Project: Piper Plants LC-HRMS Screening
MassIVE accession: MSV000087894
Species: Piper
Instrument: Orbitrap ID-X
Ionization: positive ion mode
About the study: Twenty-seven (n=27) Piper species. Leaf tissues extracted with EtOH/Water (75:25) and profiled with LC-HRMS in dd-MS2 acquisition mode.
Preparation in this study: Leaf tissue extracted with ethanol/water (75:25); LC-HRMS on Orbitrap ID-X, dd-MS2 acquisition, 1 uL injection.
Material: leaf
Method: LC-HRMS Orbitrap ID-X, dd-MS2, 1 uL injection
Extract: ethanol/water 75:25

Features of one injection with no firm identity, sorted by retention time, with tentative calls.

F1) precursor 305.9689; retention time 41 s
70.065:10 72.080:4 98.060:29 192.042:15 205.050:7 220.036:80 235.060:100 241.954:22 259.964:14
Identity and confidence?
Mass differences fit CH2O2 to 259.964. Fragments with one fitting formula: 98.060 C5H8NO+, 70.065 C4H8N+.

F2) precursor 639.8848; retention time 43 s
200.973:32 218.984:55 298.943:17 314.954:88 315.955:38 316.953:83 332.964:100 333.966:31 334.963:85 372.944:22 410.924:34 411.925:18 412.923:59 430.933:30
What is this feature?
Likely inorganic or metal-containing ion. Confidence 0.80.

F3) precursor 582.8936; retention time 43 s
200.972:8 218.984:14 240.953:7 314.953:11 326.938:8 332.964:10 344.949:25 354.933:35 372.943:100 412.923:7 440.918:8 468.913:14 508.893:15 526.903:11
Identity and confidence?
Likely inorganic or metal-containing ion. Confidence 0.80.

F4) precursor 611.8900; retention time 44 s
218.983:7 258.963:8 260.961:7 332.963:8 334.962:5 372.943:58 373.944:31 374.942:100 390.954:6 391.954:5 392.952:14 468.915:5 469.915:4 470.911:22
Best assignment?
Likely inorganic or metal-containing ion. Confidence 0.80.

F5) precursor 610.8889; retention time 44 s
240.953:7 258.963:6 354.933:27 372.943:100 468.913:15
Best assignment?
Likely inorganic or metal-containing ion. Confidence 0.80.

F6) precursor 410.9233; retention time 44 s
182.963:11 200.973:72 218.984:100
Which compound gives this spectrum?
Likely inorganic or metal-containing ion. Confidence 0.80.

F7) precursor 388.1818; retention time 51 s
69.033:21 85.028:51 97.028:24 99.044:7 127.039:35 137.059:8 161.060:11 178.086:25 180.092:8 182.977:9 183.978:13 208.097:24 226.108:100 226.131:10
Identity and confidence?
Ion formula probably C14H30NO11+. Confidence 0.89.
Annotated peaks: 69.033 C4H5O+; 85.028 C4H5O2+; 97.028 C5H5O2+; 99.044 C5H7O2+; 127.039 C6H7O3+; 137.059 C8H9O2+; 161.060 C10H9O2+; 178.086 C10H12NO2+; 182.977 C3H3O9+; 208.097 C11H14NO3+ (loss of C3H16O8); 226.108 C11H16NO4+ (loss of C3H14O7)

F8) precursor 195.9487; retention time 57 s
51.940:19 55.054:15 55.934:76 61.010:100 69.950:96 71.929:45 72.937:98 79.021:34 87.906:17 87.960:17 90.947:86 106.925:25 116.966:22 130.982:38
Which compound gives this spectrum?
Likely inorganic or metal-containing ion. Confidence 0.80.

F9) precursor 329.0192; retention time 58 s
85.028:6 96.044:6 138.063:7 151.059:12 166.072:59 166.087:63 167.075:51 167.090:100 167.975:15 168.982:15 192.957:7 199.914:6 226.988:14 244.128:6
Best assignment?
Fragments with one fitting formula: 96.044 C5H6NO+, 85.028 C4H5O2+.

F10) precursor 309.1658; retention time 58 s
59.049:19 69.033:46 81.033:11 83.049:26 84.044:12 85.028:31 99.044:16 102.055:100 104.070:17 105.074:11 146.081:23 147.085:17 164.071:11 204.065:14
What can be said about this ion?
Candidate ion formulas, none certain: C12H25N2O7+ (score 0.55, explains 79%). If C12H25N2O7+: assigned ions: 164.071 C9H10NO2+, 146.081 C6H12NO3+, 104.070 C4H10NO2+, 102.055 C4H8NO2+, 99.044 C5H7O2+, 85.028 C4H5O2+, 84.044 C4H6NO+, 83.049 C5H7O+, 81.033 C5H5O+, 69.033 C4H5O+, 59.049 C3H7O+.

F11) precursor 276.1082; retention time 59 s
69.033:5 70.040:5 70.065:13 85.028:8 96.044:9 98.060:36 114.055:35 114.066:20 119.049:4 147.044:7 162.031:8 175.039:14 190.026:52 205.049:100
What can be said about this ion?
Ion formula probably C11H18NO7+. Confidence 0.61.
Annotated peaks: 69.033 C4H5O+; 70.065 C4H8N+; 85.028 C4H5O2+ (loss of C7H13NO5); 96.044 C5H6NO+ (loss of C6H12O6); 98.060 C5H8NO+ (loss of C6H10O6); 114.055 C5H8NO2+ (loss of C6H10O5); 119.049 C8H7O+ (loss of C3H11NO6); 147.044 C9H7O2+ (loss of C2H11NO5); 175.039 C10H7O3+ (loss of CH11NO4); 190.026 C10H6O4+•; 205.049 C11H9O4+ (loss of H9NO3)
Possible structures for C11H17NO7 [M+H]+ (probability): Sarmentosin, N#CC(=CCOC1OC(CO)C(O)C(O)C1O)CO, p=20%; CC1(COC2OC(CO)C(O)C(O)C2O)OC1C#N, p=6%; Sutherlandin, N#CC=C(CO)COC1OC(CO)C(O)C(O)C1O, p=6%; none of these, p=68%

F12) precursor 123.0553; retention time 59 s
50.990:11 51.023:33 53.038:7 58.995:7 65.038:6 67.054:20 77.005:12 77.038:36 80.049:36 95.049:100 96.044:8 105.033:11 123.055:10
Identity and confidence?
C6H7N2O+; most likely C6H6N2O as [M+H]+. No structure assigned.

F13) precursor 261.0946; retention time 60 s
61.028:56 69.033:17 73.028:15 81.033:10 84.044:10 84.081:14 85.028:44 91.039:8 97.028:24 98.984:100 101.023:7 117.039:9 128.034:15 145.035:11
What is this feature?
Fragments with one fitting formula: 128.034 C5H6NO3+, 101.023 C4H5O3+, 97.028 C5H5O2+, 91.039 C3H7O3+, 85.028 C4H5O2+, 84.081 C5H10N+, 84.044 C4H6NO+, 81.033 C5H5O+, 73.028 C3H5O2+, 69.033 C4H5O+, 61.028 C2H5O2+.

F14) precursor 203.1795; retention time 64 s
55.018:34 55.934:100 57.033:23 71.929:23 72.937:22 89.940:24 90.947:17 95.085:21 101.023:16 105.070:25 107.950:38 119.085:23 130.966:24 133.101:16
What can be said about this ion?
Ion formula probably C15H23+. Much of the strong signal is not assigned to this ion.

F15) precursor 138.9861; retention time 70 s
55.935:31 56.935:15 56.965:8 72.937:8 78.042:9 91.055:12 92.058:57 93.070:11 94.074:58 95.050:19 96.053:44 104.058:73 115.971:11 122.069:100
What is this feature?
Unknown.

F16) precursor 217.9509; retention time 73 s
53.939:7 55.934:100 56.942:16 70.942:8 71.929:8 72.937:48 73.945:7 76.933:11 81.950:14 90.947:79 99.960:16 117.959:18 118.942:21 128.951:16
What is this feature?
Likely inorganic or metal-containing ion. Confidence 0.80.

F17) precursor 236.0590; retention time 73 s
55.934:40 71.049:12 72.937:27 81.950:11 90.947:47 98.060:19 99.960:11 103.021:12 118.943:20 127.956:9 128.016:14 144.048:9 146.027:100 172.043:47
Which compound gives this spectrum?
Mass differences fit CH2O2 + H2O to 172.043. Fragments with one fitting formula: 98.060 C5H8NO+, 71.049 C4H7O+.

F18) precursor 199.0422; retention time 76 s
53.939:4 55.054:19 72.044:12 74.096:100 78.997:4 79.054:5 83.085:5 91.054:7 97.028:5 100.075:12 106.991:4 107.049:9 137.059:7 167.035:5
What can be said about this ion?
Composition C9H11O3S+; not identified further. Another ion of the same compound would help confirm this. Much of the strong signal is not assigned to this ion.

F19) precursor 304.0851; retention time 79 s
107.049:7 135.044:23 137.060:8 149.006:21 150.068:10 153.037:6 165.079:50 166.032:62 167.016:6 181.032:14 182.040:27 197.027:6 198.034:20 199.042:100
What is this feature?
C12H18NO6S+; most likely C12H17NO6S as [M+H]+. No structure assigned. Confidence 0.77.
Annotated peaks: 107.049 C7H7O+ (loss of C5H11NO5S); 135.044 C8H7O2+ (loss of C4H11NO4S); 137.060 C8H9O2+ (loss of C4H9NO4S); 149.006 C8H5OS+ (loss of C4H13NO5); 150.068 C9H10O2+•; 153.037 C8H9OS+ (loss of C4H9NO5); 165.079 C9H11NO2+•; 166.032 C8H8NOS+ (loss of C4H10O5); 167.016 C8H7O2S+ (loss of C4H11NO4); 181.032 C9H9O2S+ (loss of C3H9NO4); 182.040 C9H10O2S+•; 197.027 C9H9O3S+ (loss of C3H9NO3); 198.034 C9H10O3S+•; 199.042 C9H11O3S+ (loss of C3H7NO3)

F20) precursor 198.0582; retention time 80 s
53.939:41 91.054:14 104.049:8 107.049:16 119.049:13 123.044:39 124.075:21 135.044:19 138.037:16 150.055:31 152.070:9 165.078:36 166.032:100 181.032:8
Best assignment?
C9H12NO2S+; most likely C9H11NO2S as [M+H]+. No structure assigned. Confidence 0.82.
Annotated peaks: 91.054 C7H7+ (loss of C2H5NO2S); 104.049 C7H6N+ (loss of C2H6O2S); 107.049 C7H7O+ (loss of C2H5NOS); 119.049 C8H7O+ (loss of CH5NOS); 123.044 C7H7O2+ (loss of C2H5NS); 124.075 C7H10NO+ (loss of C2H2OS); 135.044 C8H7O2+ (loss of CH5NS); 138.037 C7H8NS+ (loss of C2H4O2); 150.055 C8H8NO2+ (loss of CH4S); 152.070 C8H10NO2+ (loss of CH2S); 165.078 C9H11NO2+•; 166.032 C8H8NOS+ (loss of CH4O); 181.032 C9H9O2S+ (loss of NH3)

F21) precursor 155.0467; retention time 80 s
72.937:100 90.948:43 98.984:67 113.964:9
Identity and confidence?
Ion formula probably C4H12O4P+. Much of the strong signal is not assigned to this ion.

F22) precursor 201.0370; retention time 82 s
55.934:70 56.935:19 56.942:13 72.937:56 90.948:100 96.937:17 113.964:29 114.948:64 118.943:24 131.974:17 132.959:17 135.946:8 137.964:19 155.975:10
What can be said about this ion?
Likely inorganic or metal-containing ion. Confidence 0.65.

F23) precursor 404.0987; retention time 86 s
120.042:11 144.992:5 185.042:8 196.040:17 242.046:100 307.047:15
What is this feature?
Ion formula probably C14H23NNaO9S+. Confidence 0.79.
Annotated peaks: 120.042 C5H7NNaO+; 144.992 C3H6NaO3S+; 196.040 C7H11NNaO2S+; 242.046 C8H13NNaO4S+ (loss of C6H10O5); 307.047 C11H15O8S+ (loss of C3H8NNaO)

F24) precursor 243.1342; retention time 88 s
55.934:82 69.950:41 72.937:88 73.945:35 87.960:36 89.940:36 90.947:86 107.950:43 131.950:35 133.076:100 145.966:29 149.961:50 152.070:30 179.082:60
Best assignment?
Ion formula probably C11H19N2O4+. Much of the strong signal is not assigned to this ion.

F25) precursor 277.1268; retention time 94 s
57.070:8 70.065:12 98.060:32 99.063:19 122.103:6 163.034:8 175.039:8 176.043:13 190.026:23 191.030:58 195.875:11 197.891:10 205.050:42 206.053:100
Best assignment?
Composition C15H18NO4+; not identified further. The selected precursor is its M+1 isotope peak.

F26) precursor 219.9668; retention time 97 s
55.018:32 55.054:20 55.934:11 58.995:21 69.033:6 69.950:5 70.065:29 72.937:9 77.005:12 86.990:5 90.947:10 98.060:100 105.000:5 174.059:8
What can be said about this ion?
Unknown.

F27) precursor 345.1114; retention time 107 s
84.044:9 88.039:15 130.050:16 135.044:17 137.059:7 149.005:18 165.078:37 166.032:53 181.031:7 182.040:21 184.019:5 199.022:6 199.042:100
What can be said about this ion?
Candidate ion formulas, none certain: C14H21N2O6S+ (score 0.71, explains 84%). Top candidate: [M+H]+ of C14H20N2O6S. If C14H21N2O6S+: peaks explained: 199.042 C9H11O3S+, 199.022 C12H7OS+, 181.031 C9H9O2S+, 166.032 C8H8NOS+, 149.005 C8H5OS+, 137.059 C8H9O2+, 135.044 C8H7O2+, 130.050 C5H8NO3+, 88.039 C3H6NO2+, 84.044 C4H6NO+.

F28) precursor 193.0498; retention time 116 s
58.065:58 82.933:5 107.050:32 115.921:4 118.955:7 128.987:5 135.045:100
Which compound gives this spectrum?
Composition C10H9O4+; not identified further. A better scan would help confirm this.

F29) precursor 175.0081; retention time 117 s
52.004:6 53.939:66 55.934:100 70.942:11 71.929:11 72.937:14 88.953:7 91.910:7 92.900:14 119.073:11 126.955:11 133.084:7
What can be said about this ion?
Likely inorganic or metal-containing ion. Confidence 0.65.
